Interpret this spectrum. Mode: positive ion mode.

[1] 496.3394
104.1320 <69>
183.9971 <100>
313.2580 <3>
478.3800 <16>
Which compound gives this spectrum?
Tentative composition C24H51NO7P+. This scan alone may not settle the call. Much of the strong signal is not assigned to this ion. tR 1548 s.

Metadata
Species: Homo sapiens
MS platform: Orbitrap Eclipse
Run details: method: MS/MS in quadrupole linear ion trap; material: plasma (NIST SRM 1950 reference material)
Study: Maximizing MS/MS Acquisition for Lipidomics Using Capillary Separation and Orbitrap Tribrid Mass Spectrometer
